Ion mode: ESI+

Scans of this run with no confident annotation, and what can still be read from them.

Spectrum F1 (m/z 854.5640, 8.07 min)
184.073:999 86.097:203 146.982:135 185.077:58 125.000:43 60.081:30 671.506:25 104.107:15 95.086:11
Tentative composition C48H82NNaO8P+. Another ion of the same compound would help confirm this. Confidence 0.56.
Peak assignments: 146.982 C2H5NaO4P+; 86.097 C5H12N+

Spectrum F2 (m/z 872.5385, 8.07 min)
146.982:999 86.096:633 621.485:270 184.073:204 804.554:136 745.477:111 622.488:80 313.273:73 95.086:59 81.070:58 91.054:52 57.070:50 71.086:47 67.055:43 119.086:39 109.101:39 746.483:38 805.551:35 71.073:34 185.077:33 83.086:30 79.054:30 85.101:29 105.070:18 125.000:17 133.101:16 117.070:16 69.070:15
Tentative composition C47H80NNaO10P+. Another ion of the same compound would help confirm this. Confidence 0.60.
Peak assignments: 313.273 C19H37O3+; 146.982 C2H5NaO4P+; 95.086 C7H11+; 91.054 C7H7+; 86.096 C5H12N+; 81.070 C6H9+; 71.086 C5H11+; 67.055 C5H7+; 57.070 C4H9+

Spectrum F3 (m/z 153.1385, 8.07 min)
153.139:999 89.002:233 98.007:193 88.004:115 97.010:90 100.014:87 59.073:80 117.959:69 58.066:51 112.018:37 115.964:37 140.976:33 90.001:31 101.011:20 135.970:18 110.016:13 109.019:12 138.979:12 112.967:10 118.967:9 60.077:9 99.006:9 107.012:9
Tentative composition C9H17N2+. Another ion of the same compound would help confirm this.

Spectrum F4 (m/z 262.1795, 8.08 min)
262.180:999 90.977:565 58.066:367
Tentative composition C16H24NO2+. This scan alone may not settle the call.

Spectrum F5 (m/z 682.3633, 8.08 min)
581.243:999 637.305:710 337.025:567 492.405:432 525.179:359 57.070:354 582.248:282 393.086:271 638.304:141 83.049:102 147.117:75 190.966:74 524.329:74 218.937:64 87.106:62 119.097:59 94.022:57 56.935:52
Precursor loses C2H7N to 637.305. Small ions: 147.117 C11H15+, 83.049 C5H7O+, 57.070 C4H9+. No confident formula. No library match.

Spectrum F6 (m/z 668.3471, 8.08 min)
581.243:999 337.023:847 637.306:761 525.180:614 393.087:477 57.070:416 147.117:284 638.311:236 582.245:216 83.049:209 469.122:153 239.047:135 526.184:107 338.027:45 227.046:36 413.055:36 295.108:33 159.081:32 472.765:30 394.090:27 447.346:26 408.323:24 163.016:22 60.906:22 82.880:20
Tentative composition C34H56NO8P2+. Another ion of the same compound would help confirm this. Confidence 0.75.
Peak assignments: 637.306 C33H51O8P2+ (CH5N lost); 581.243 C29H43O8P2+ (C5H13N lost); 525.180 C25H35O8P2+ (C9H21N lost); 393.087 C15H23O8P2+; 337.023 C11H15O8P2+; 239.047 C11H12O4P+; 147.117 C11H15+; 83.049 C5H7O+; 57.070 C4H9+

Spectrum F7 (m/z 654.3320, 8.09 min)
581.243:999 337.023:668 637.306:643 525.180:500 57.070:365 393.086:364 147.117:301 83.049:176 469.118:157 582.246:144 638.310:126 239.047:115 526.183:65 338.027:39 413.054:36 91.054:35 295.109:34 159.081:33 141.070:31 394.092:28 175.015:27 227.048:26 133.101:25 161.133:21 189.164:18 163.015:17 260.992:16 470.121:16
[M+NH4]+ of C33H50O8P2; best candidate, uncertain: CC(C)(C)c1ccc(OP2(=O)OCC3(CO2)COP(=O)(Oc2ccc(C(C)(C)C)cc2C(C)(C)C)OC3)c(C(C)(C)C)c1. Confidence 0.64.
Peak assignments: 637.306 C33H51O8P2+ (NH3 lost); 581.243 C29H43O8P2+ (C4H11N lost); 525.180 C25H35O8P2+ (C8H19N lost); 469.118 C21H27O8P2+ (C12H27N lost); 393.086 C15H23O8P2+; 337.023 C11H15O8P2+; 239.047 C11H12O4P+; 147.117 C11H15+; 83.049 C5H7O+; 57.070 C4H9+
Chance of each structure for C33H50O8P2 [M+NH4]+: CC(C)(C)c1ccc(OP2(=O)OCC3(CO2)COP(=O)(Oc2ccc(C(C)(C)C)cc2C(C)(C)C)OC3)c(C(C)(C)C)c1: 64%; not listed: 36%

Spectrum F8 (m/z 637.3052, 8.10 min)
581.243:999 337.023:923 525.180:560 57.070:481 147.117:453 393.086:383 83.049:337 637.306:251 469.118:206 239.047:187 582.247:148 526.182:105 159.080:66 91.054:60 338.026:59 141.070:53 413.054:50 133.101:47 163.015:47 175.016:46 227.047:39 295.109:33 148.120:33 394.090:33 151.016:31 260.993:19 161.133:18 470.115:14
Tentative composition C33H51O8P2+. Confidence 0.66.
Peak assignments: 637.306 precursor; 581.243 C29H43O8P2+ (C4H8 lost); 525.180 C25H35O8P2+ (C8H16 lost); 469.118 C21H27O8P2+ (C12H24 lost); 413.054 C17H19O8P2+; 393.086 C15H23O8P2+; 337.023 C11H15O8P2+; 239.047 C11H12O4P+; 175.016 C6H8O4P+; 163.015 C5H8O4P+; 159.080 C11H11O+; 147.117 C11H15+; 141.070 C11H9+; 133.101 C10H13+; 91.054 C7H7+; 83.049 C5H7O+; 57.070 C4H9+
Chance of each structure for C33H50O8P2 [M+H]+: CC(C)(C)c1ccc(OP2(=O)OCC3(CO2)COP(=O)(Oc2ccc(C(C)(C)C)cc2C(C)(C)C)OC3)c(C(C)(C)C)c1: 49%; not listed: 51%

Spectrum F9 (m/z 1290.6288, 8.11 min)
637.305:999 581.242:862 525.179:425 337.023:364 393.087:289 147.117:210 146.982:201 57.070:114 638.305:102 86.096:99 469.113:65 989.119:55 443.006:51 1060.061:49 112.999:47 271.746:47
Small ions: 147.117 C11H15+, 86.096 C5H12N+, 57.070 C4H9+. No confident formula. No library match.

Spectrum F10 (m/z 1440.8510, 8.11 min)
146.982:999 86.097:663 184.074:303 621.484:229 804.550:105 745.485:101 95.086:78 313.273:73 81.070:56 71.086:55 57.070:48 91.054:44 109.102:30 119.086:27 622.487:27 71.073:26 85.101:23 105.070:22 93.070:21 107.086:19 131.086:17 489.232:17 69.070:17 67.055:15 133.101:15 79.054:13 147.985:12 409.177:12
Small ions: 95.086 C7H11+, 86.097 C5H12N+, 81.070 C6H9+, 71.086 C5H11+. No confident formula. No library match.

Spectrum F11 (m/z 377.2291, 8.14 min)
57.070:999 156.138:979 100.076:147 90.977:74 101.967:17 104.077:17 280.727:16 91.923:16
Small ions: 156.138 C9H18NO+, 100.076 C5H10NO+, 57.070 C4H9+. Tentative formulas, best first: C17H33N2O7+ (75% of fragment height). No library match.

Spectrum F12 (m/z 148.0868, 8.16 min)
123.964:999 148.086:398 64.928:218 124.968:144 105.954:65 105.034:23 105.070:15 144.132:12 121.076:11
Tentative composition C8H10N3+. Another ion of the same compound would help confirm this. Some main peaks are unassigned, so the spectrum may be mixed.

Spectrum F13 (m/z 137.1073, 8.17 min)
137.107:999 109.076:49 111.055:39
C8H13N2+; most likely C8H12N2 as [M+H]+. No structure assigned. This scan alone may not settle the call. Confidence 0.77.
Peak assignments: 137.107 precursor; 109.076 C6H9N2+ (C2H4 lost)
Chance of each structure for C8H12N2 [M+H]+: 2,3,5,6-Tetramethylpyrazine, Cc1nc(C)c(C)nc1C: 5%; 3,5-dimethyl-1-prop-2-enylpyrazole, C=CCn1nc(C)cc1C: 4%; 2-ethyl-3,5-dimethylpyrazine, CCc1ncc(C)nc1C: 3%; not listed: 88%

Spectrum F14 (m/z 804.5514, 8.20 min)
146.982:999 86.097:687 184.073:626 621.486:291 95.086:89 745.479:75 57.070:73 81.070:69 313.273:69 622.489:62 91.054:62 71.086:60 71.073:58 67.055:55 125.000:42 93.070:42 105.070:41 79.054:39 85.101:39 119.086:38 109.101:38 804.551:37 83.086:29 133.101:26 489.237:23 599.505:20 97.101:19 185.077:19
C44H80NNaO8P+; most likely C44H80NO8P as [M+Na]+. No structure assigned. Class: Glycerophospholipids. Confidence 0.76.
Peak assignments: 804.551 precursor; 745.479 C41H71NaO8P+ (C3H9N lost); 313.273 C19H37O3+; 146.982 C2H5NaO4P+; 105.070 C8H9+; 95.086 C7H11+; 93.070 C7H9+; 91.054 C7H7+; 86.097 C5H12N+; 81.070 C6H9+; 71.086 C5H11+; 67.055 C5H7+; 57.070 C4H9+

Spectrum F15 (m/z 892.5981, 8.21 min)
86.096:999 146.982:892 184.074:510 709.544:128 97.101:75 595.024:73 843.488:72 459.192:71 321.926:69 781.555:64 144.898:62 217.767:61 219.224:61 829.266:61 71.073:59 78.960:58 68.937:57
Small ions: 97.101 C7H13+, 86.096 C5H12N+. No confident formula. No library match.

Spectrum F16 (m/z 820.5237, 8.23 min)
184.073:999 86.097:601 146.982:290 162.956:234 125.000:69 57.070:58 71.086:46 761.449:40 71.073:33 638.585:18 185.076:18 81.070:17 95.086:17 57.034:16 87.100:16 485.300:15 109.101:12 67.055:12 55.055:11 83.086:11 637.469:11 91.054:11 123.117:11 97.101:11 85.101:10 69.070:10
Small ions: 86.097 C5H12N+, 57.070 C4H9+. No confident formula. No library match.

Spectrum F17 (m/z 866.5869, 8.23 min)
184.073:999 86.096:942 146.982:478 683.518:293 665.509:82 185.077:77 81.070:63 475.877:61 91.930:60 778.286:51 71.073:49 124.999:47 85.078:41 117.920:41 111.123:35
Tentatively the lipid PC 40:6;O2 (C48H84NO10P, [M+H]+). Confidence 0.61.
Peak assignments: 683.518 C43H72O4P+ (C5H13NO6 lost); 184.073 C5H15NO4P+; 124.999 C2H6O4P+; 86.096 C5H12N+; 81.070 C6H9+

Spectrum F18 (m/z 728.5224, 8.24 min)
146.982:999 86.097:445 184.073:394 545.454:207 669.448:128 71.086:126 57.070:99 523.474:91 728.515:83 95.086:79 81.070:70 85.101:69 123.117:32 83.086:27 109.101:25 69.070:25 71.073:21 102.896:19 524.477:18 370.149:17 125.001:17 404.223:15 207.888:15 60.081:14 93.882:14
C38H76NNaO8P+; most likely C38H76NO8P as [M+Na]+. No structure assigned. Class: Glycerophospholipids. Confidence 0.72.
Peak assignments: 728.515 precursor; 669.448 C35H67NaO8P+ (C3H9N lost); 523.474 C33H63O4+; 146.982 C2H5NaO4P+; 95.086 C7H11+; 86.097 C5H12N+; 85.101 C6H13+; 81.070 C6H9+; 71.086 C5H11+; 57.070 C4H9+

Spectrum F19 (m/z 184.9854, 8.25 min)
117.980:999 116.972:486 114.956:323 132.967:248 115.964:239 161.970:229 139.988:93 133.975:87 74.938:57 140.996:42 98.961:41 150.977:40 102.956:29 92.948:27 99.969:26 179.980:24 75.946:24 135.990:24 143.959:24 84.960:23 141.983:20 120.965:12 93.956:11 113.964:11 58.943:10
Likely inorganic or metal-containing ion. Confidence 0.80.
